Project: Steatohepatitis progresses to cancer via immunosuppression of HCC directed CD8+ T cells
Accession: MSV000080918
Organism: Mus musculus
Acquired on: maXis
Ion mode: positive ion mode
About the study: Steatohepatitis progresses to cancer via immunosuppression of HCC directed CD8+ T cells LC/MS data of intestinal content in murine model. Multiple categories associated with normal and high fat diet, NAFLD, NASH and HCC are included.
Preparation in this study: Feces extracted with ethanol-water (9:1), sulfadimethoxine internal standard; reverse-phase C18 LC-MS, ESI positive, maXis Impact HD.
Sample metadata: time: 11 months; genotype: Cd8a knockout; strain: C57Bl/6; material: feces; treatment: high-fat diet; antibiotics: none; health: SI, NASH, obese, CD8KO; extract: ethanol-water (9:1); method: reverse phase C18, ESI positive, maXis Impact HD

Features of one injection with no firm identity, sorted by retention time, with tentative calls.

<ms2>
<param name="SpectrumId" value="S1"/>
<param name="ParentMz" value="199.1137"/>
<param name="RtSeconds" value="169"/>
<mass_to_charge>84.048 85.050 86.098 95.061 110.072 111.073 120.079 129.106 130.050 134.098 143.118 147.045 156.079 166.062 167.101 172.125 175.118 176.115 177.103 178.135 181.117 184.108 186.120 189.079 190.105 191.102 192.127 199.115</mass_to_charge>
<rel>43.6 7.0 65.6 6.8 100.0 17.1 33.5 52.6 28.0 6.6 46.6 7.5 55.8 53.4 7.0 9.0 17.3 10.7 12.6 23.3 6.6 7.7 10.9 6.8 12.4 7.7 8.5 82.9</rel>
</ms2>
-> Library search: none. No confident formula.

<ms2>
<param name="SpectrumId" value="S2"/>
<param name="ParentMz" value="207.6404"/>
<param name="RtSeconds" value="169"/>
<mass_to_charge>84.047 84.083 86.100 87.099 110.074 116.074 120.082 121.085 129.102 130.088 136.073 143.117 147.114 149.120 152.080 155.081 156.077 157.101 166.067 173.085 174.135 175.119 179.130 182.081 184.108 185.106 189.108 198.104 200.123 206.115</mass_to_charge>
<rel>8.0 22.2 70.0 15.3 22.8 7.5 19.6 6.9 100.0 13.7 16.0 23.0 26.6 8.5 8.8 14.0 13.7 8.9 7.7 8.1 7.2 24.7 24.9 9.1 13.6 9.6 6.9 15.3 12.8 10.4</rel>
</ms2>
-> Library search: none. No confident formula.

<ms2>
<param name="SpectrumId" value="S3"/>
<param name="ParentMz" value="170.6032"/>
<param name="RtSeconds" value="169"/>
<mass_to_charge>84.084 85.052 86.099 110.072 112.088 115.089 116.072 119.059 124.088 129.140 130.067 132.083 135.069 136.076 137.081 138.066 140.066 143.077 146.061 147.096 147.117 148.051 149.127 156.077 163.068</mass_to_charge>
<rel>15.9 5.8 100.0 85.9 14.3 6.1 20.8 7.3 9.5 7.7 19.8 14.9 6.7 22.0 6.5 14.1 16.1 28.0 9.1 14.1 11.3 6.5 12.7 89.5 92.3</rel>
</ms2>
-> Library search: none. No confident formula.

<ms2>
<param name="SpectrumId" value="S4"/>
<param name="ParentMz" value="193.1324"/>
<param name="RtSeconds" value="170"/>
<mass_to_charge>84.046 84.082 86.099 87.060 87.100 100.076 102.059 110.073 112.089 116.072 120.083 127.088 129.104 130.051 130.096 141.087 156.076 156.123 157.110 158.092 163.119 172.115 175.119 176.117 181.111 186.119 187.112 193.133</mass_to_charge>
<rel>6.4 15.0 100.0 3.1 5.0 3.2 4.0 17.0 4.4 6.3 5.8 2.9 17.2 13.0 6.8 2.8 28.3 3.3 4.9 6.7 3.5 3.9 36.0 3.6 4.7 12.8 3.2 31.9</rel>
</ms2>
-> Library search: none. No confident formula. By mass alone: 116.072 C5H10NO2+.

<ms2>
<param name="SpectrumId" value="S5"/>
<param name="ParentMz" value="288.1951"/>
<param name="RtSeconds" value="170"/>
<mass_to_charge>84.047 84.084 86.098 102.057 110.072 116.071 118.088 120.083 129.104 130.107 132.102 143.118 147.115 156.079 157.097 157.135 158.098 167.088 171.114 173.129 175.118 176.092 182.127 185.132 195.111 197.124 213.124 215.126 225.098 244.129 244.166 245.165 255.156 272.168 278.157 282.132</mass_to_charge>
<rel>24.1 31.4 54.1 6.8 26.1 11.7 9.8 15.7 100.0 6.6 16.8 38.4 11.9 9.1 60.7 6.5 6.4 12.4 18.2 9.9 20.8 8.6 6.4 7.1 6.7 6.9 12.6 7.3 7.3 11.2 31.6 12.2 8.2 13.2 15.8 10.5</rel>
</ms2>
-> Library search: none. No confident formula. By mass alone: 158.098 C11H12N+, 116.071 C5H10NO2+.

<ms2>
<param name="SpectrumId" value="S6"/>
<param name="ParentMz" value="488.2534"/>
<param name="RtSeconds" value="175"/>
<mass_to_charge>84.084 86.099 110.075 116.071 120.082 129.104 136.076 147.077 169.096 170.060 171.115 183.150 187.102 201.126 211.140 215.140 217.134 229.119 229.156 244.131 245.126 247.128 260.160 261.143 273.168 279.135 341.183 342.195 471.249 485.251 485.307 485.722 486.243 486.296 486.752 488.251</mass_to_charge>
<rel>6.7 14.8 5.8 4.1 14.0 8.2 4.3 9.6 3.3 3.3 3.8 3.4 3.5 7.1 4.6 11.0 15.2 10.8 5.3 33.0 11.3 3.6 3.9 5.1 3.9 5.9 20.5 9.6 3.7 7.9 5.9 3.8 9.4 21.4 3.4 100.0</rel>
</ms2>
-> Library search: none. No confident formula. By mass alone: 147.077 C5H11N2O3+, 136.076 C8H10NO+, 116.071 C5H10NO2+.

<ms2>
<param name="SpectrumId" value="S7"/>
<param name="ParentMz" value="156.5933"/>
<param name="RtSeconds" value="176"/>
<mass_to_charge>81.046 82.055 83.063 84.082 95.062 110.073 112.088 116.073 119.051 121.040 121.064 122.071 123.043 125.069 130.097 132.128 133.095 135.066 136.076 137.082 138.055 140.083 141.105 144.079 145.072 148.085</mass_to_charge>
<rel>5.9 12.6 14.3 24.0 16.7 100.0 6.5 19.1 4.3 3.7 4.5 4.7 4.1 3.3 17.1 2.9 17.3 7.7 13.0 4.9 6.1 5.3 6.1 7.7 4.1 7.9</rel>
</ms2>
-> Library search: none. No confident formula.

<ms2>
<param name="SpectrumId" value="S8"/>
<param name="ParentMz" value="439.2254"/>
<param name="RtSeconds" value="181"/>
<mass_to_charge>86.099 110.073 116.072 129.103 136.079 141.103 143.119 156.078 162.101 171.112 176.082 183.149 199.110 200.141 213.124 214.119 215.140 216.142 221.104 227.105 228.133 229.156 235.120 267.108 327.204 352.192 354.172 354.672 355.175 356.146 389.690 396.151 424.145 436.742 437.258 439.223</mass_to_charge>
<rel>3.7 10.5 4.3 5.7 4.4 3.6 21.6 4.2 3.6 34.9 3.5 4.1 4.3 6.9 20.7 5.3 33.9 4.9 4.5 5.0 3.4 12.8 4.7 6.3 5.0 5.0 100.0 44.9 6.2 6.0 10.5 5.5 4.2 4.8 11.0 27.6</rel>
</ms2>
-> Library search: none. No confident formula. By mass alone: 143.119 C7H15N2O+, 129.103 C6H13N2O+.

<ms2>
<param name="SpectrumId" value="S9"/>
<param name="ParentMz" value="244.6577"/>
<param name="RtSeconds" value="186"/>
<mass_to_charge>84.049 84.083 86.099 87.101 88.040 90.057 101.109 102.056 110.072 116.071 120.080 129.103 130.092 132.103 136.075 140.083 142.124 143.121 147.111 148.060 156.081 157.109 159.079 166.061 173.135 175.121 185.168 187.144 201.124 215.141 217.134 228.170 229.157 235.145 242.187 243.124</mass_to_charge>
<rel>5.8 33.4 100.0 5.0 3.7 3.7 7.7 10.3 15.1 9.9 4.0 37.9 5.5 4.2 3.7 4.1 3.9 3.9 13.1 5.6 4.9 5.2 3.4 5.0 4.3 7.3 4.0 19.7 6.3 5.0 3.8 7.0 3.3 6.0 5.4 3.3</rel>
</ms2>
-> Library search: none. No confident formula.

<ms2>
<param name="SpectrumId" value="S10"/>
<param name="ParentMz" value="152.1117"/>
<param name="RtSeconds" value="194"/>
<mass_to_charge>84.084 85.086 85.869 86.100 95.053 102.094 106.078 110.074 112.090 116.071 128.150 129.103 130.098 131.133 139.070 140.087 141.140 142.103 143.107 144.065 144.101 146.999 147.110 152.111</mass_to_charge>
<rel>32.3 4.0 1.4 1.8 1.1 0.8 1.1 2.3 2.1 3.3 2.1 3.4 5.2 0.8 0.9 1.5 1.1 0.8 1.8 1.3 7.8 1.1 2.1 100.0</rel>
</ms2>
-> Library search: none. No confident formula.

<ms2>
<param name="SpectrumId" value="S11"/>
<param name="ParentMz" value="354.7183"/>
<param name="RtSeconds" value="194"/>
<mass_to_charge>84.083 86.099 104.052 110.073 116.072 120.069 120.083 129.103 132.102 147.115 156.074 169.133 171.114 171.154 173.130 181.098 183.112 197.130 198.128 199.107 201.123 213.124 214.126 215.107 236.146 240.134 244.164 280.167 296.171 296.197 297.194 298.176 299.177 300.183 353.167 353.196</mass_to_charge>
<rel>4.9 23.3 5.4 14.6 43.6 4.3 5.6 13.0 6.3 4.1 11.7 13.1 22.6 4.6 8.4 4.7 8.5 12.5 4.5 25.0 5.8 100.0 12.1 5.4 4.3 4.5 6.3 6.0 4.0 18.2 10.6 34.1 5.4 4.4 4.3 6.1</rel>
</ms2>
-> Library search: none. No confident formula. By mass alone: 129.103 C6H13N2O+, 116.072 C5H10NO2+.

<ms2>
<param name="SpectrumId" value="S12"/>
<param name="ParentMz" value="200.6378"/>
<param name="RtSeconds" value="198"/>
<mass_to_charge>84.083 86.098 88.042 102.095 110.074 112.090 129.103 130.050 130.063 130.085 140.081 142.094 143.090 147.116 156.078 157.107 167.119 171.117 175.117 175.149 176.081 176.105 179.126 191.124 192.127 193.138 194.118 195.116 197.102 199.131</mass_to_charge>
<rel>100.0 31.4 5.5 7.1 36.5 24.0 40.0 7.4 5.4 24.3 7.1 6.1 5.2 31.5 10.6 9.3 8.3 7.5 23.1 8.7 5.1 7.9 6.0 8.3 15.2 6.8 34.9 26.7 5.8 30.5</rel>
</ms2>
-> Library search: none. No confident formula.

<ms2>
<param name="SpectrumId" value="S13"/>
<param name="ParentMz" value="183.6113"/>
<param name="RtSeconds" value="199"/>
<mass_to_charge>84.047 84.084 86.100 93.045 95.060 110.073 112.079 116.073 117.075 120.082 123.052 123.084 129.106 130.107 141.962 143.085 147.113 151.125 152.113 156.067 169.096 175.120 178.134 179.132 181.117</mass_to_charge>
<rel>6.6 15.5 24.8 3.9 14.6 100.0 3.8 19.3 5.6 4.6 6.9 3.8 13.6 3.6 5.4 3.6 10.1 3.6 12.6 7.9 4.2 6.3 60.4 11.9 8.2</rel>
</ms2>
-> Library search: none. No confident formula.

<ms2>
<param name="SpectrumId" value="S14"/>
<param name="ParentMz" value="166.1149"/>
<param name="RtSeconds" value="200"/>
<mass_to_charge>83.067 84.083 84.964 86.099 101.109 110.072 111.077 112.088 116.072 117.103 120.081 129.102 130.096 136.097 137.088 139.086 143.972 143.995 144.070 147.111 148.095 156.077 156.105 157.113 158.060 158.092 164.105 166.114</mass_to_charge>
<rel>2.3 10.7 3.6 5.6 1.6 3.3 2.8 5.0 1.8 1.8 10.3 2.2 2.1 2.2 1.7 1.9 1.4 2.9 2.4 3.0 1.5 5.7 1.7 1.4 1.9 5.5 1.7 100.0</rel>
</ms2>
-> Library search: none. No confident formula.

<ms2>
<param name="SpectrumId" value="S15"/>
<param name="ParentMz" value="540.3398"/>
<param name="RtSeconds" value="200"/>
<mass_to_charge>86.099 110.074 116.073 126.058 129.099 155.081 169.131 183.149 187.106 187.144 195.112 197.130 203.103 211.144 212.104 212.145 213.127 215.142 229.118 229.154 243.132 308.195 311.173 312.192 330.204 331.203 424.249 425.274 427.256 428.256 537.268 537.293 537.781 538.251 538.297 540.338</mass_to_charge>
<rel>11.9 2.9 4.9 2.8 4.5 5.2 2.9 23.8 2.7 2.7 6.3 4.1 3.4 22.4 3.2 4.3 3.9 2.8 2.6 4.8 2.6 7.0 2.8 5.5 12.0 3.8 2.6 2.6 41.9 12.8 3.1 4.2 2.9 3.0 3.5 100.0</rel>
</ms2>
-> Likely formula C26H45N5O7 ([M+H]+, ion C26H46N5O7+). Estimated probability 0.77.
Assigned peaks: 155.081: C7H11N2O2+ | 183.149: C10H19N2O+ | 187.144: C9H19N2O2+ | 195.112: C8H13N5O+• | 197.130: C10H17N2O2+ | 203.103: C8H15N2O4+ | 212.104: C9H14N3O3+ | 229.118: C10H17N2O4+ | 243.132: C6H19N4O6+ | 308.195: C11H26N5O5+ | 311.173: C14H23N4O4+ | 312.192: C15H26N3O4+ | 330.204: C15H28N3O5+ | 331.203: C19H27N2O3+ | 427.256: C20H35N4O6+ (C6H11NO lost) | 428.256: C24H34N3O4+ (C2H12N2O3 lost) | 540.338: C26H46N5O7+ (precursor)
Chance of each structure for C26H45N5O7 [M+H]+: CCC(C)C(N)C(=O)N1CCCC1C(=O)N1CCCC1C(=O)NC(CC(C)C)C(=O)NC(C(=O)O)C(C)O, p=0.21 | CCC(C)C(N)C(=O)N1CCCC1C(=O)N1CCCC1C(=O)NC(C(=O)NC(C(=O)O)C(C)O)C(C)CC (in silico), p=0.09 | CCC(C)C(NC(=O)C(NC(=O)C1CCCN1C(=O)C(N)CC(C)C)C(C)O)C(=O)N1CCCC1C(=O)O (in silico), p=0.04 | none of these, p=0.66

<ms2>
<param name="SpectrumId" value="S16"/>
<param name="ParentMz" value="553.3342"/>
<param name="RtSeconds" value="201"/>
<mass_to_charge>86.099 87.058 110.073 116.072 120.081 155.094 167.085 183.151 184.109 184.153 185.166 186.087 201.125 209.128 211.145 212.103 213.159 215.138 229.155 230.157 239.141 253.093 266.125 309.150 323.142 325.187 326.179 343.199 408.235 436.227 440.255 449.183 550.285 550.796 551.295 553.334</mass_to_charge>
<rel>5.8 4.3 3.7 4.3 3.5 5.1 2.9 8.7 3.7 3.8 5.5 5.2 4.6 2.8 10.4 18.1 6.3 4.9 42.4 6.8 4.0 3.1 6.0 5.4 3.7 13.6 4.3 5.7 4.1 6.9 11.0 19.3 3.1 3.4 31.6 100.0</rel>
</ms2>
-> Likely formula C26H44N6O7 ([M+H]+, ion C26H45N6O7+). This scan alone may not settle the call. Estimated probability 0.90.
Assigned peaks: 116.072: C5H10NO2+ | 120.081: C8H10N+ | 155.094: C6H11N4O+ | 183.151: C10H19N2O+ | 184.109: C8H14N3O2+ | 185.166: C10H21N2O+ | 209.128: C11H17N2O2+ | 211.145: C11H19N2O2+ | 212.103: C9H14N3O3+ | 229.155: C11H21N2O3+ | 253.093: C10H13N4O4+ | 325.187: C15H25N4O4+ | 343.199: C15H27N4O5+ | 440.255: C25H34N3O4+ (CH11N3O3 lost) | 553.334: C26H45N6O7+ (precursor)
Chance of each structure for C26H44N6O7 [M+H]+: CCC(C)C(NC(=O)C(N)CC(N)=O)C(=O)N1CCCC1C(=O)N1CCCC1C(=O)NC(CC(C)C)C(=O)O, p=0.29 | CCC(C)C(NC(=O)C1CCCN1C(=O)C1CCCN1C(=O)C(NC(=O)C(N)CC(N)=O)C(C)CC)C(=O)O (in silico), p=0.06 | none of these, p=0.65
